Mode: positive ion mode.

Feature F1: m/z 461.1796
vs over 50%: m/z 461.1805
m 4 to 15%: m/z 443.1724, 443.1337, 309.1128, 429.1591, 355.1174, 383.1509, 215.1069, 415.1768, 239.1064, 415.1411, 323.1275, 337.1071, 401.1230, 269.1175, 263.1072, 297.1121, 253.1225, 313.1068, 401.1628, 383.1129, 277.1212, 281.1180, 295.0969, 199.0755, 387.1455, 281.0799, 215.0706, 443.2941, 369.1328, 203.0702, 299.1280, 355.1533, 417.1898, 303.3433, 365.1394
Best ion formula, uncertain: C24H29O9+. A better scan would help confirm this. Confidence 0.58. Eluted at 471 s.
Annotated peaks: 199.0755: C13H11O2+ | 203.0702: C12H11O3+ | 215.0706: C13H11O3+ | 215.1069: C14H15O2+ | 239.1064: C16H15O2+ | 253.1225: C17H17O2+ | 263.1072: C18H15O2+ | 269.1175: C17H17O3+ | 281.1180: C18H17O3+ | 295.0969: C18H15O4+ | 297.1121: C18H17O4+ | 299.1280: C18H19O4+ | 309.1128: C19H17O4+ | 365.1394: C22H21O5+ (loss of C2H8O4) | 383.1129: C21H19O7+ (loss of C3H10O2) | 383.1509: C22H23O6+ (loss of C2H6O3) | 387.1455: C21H23O7+ (loss of C3H6O2) | 415.1411: C22H23O8+ (loss of C2H6O) | 415.1768: C23H27O7+ (loss of CH2O2) | 443.1724: C24H27O8+ (loss of H2O) | 461.1805: C24H29O9+ (precursor)

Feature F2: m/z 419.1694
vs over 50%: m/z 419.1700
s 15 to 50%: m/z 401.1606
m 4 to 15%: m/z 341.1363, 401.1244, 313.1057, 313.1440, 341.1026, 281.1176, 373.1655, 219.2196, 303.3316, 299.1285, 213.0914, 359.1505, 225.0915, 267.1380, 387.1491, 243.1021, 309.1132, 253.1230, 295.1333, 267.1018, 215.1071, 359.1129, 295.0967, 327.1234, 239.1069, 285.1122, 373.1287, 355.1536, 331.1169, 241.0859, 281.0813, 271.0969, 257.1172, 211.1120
Ion C22H27O8+, likely [M+H]+ of C22H26O8; structure open. A better scan would help confirm this. Confidence 0.80. Eluted at 472 s.
Annotated peaks: 211.1120: C15H15O+ | 213.0914: C14H13O2+ | 215.1071: C14H15O2+ | 225.0915: C15H13O2+ | 239.1069: C16H15O2+ | 241.0859: C15H13O3+ | 243.1021: C15H15O3+ | 253.1230: C17H17O2+ | 257.1172: C16H17O3+ | 267.1018: C17H15O3+ | 267.1380: C18H19O2+ | 271.0969: C16H15O4+ | 281.1176: C18H17O3+ | 285.1122: C17H17O4+ | 295.1333: C19H19O3+ | 299.1285: C18H19O4+ | 309.1132: C19H17O4+ | 313.1440: C19H21O4+ | 327.1234: C19H19O5+ (loss of C3H8O3) | 341.1026: C19H17O6+ (loss of C3H10O2) | 359.1129: C19H19O7+ (loss of C3H8O) | 359.1505: C20H23O6+ (loss of C2H4O2) | 373.1287: C20H21O7+ (loss of C2H6O) | 373.1655: C21H25O6+ (loss of CH2O2) | 401.1606: C22H25O7+ (loss of H2O) | 419.1700: C22H27O8+ (precursor)

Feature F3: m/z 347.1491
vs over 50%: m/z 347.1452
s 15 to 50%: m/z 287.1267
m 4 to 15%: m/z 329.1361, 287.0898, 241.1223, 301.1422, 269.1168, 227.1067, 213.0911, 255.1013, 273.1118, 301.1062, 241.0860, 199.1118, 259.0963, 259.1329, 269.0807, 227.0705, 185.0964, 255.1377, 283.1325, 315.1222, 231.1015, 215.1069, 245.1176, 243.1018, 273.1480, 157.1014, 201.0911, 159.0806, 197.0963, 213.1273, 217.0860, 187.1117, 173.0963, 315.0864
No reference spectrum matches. No formula scored well. Neutral losses: C5H8O4 to 215.1069, C6H10O4 to 201.0911, C6H10O5 to 185.0964. Low-mass fragments fit 173.0963 C12H13O+, 159.0806 C11H11O+, 157.1014 C12H13+. Eluted at 471 s.

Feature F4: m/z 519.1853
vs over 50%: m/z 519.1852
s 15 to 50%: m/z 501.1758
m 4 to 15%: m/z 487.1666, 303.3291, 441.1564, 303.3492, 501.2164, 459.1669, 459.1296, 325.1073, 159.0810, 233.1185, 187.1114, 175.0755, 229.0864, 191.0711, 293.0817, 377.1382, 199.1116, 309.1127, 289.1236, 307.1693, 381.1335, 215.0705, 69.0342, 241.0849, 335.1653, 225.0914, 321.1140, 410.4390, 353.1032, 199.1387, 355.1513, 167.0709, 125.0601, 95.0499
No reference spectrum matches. No formula scored well. Neutral losses: H2O to 501.1758. Low-mass fragments fit 167.0709 C9H11O3+, 125.0601 C7H9O2+. Eluted at 470 s.

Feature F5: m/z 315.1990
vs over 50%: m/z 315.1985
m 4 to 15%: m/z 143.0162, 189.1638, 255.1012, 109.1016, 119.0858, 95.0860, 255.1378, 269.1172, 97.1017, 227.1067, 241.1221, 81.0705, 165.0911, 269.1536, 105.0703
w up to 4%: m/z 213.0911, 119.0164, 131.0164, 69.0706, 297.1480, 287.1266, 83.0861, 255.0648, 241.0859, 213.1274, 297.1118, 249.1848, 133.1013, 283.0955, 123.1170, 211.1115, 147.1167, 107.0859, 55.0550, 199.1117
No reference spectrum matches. No formula scored well. Low-mass fragments fit 123.1170 C9H15+, 109.1016 C8H13+, 107.0859 C8H11+, 105.0703 C8H9+, 97.1017 C7H13+, 95.0860 C7H11+, 83.0861 C6H11+, 81.0705 C6H9+, 69.0706 C5H9+. Eluted at 474 s.

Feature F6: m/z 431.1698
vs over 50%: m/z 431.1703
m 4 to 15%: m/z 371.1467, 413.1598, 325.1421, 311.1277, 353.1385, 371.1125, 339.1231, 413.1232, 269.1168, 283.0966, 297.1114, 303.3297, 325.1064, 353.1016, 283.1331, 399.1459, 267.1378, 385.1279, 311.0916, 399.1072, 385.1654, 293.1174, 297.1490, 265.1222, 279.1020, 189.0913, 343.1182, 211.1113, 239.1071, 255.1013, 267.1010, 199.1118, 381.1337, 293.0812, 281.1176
Ion C23H27O8+, likely [M+H]+ of C23H26O8; structure open. Confidence 0.83. Eluted at 472 s.
Annotated peaks: 189.0913: C12H13O2+ | 199.1118: C14H15O+ | 239.1071: C16H15O2+ | 255.1013: C16H15O3+ | 265.1222: C18H17O2+ | 267.1378: C18H19O2+ | 279.1020: C18H15O3+ | 281.1176: C18H17O3+ | 283.0966: C17H15O4+ | 283.1331: C18H19O3+ | 293.1174: C19H17O3+ | 297.1490: C19H21O3+ | 311.0916: C18H15O5+ | 339.1231: C20H19O5+ (loss of C3H8O3) | 343.1182: C19H19O6+ (loss of C4H8O2) | 353.1385: C21H21O5+ (loss of C2H6O3) | 371.1125: C20H19O7+ (loss of C3H8O) | 381.1337: C22H21O6+ (loss of CH6O2) | 385.1654: C22H25O6+ (loss of CH2O2) | 399.1459: C22H23O7+ (loss of CH4O) | 413.1598: C23H25O7+ (loss of H2O) | 431.1703: C23H27O8+ (precursor)
Structure candidates for C23H26O8 [M+H]+, most likely first: Acetoxypukalide, C=C(C)C1Cc2oc(cc2C(=O)OC)C2OC2(C)CC2C=C(C(=O)O2)C(OC(C)=O)C1: 8% | COC(=O)C1C=C(OC(C)=O)C(=O)C2C1(C)CCC1C(=O)OC(c3ccoc3)CC12C: 5% | COC(=O)C1(C)C2=C(CCC1OC(C)=O)C1(CC(c3ccoc3)OC1=O)C(C)CC2=O: 3% | not listed: 84%

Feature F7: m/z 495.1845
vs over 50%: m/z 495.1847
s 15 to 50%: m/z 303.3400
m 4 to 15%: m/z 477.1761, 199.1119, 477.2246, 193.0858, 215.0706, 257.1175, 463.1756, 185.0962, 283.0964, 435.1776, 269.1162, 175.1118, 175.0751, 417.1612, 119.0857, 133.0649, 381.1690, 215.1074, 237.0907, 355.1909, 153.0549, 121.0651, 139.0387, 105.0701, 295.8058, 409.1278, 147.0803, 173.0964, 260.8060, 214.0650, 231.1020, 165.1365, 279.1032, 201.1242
Best ion formula, uncertain: C22H32NaO11+. Another ion of the same compound would help confirm this. Confidence 0.58. Eluted at 472 s.
Annotated peaks: 105.0701: C8H9+ | 119.0857: C9H11+ | 121.0651: C8H9O+ | 133.0649: C9H9O+ | 139.0387: C7H7O3+ | 147.0803: C10H11O+ | 153.0549: C8H9O3+ | 173.0964: C12H13O+ | 175.0751: C11H11O2+ | 175.1118: C12H15O+ | 185.0962: C13H13O+ | 193.0858: C11H13O3+ | 199.1119: C14H15O+ | 215.0706: C13H11O3+ | 215.1074: C14H15O2+ | 231.1020: C14H15O3+ | 237.0907: C16H13O2+ | 257.1175: C16H17O3+ | 269.1162: C15H18NaO3+ | 495.1847: C22H32NaO11+ (precursor)

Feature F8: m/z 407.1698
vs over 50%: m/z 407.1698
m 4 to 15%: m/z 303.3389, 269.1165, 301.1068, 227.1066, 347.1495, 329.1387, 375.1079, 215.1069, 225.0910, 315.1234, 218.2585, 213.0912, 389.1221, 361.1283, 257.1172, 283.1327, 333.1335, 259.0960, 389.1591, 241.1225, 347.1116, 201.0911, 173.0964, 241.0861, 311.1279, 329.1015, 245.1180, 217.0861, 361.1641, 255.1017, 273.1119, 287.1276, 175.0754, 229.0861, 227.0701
Ion C21H27O8+, likely [M+H]+ of C21H26O8; structure open. Confidence 0.85. Eluted at 469 s.
Annotated peaks: 173.0964: C12H13O+ | 175.0754: C11H11O2+ | 201.0911: C13H13O2+ | 213.0912: C14H13O2+ | 215.1069: C14H15O2+ | 217.0861: C13H13O3+ | 225.0910: C15H13O2+ | 227.0701: C14H11O3+ | 227.1066: C15H15O2+ | 229.0861: C14H13O3+ | 241.0861: C15H13O3+ | 241.1225: C16H17O2+ | 245.1180: C15H17O3+ | 255.1017: C16H15O3+ | 257.1172: C16H17O3+ | 273.1119: C16H17O4+ | 311.1279: C19H19O4+ (loss of C2H8O4) | 315.1234: C18H19O5+ (loss of C3H8O3) | 329.1387: C19H21O5+ (loss of C2H6O3) | 333.1335: C18H21O6+ (loss of C3H6O2) | 347.1495: C19H23O6+ (loss of C2H4O2) | 361.1283: C19H21O7+ (loss of C2H6O) | 407.1698: C21H27O8+ (precursor)
Structure candidates for C21H26O8 [M+H]+, most likely first: Ailantinol A, COC(=O)C(C)C1CC(=O)OC2CC3C(C)=CC(=O)C(O)C3(C)C3C(=O)OCC213: 39% | COC1C2=C(C(=O)C3(O)OCC(C)C3(O)C2=O)C23CCCC(C)(C)C2C1OC3=O: 4% | not listed: 57%

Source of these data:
Listed for the study as a whole: Synechococcus, environmental samples
MS platform: Orbitrap QExactive HF
Preparation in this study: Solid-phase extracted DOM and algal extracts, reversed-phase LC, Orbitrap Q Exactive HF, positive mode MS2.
Material: mixture of algal extract and marine DOM
Project: DOM Interlab-LCMS 2021 - lab15
Keywords: DOM, Interlab Study
Repository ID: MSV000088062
